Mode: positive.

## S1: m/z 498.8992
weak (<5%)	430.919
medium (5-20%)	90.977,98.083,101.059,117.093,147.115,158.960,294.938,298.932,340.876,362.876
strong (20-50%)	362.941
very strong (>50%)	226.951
Reads as inorganic or metal-containing ion. It comes off at 9.9 min.

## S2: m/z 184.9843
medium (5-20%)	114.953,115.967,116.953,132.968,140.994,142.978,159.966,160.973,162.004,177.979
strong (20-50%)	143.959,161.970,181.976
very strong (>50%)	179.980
Reads as inorganic or metal-containing ion. A better scan would help confirm this. It comes off at 10.0 min.

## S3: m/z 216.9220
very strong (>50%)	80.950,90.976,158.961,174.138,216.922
Reads as salt cluster ion (C2H2O4ClNa4+). A better scan would help confirm this. It comes off at 9.9 min.

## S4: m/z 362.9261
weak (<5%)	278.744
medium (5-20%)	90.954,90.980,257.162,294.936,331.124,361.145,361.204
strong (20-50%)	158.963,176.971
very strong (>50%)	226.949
Reads as inorganic or metal-containing ion. A better scan would help confirm this. It comes off at 9.9 min.

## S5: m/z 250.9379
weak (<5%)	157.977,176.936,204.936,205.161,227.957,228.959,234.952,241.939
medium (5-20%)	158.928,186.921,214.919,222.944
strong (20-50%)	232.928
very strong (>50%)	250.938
Reads as inorganic or metal-containing ion. It comes off at 10.0 min.

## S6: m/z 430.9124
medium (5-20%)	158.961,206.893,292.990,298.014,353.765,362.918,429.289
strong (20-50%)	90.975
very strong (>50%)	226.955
Reads as inorganic or metal-containing ion. It comes off at 9.9 min.

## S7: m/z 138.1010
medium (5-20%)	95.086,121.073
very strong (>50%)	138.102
Tentative composition C7H12N3+. A better scan would help confirm this. It comes off at 9.9 min.

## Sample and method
Organism or sample type: Homo sapiens
Mass spectrometer: maXis
Extract: ethanol-water 1:1
Method: C18 reverse phase, ESI positive, maXis
Material: facial skin swab
Clinical group: healthy
Study: Shiseido skin samples
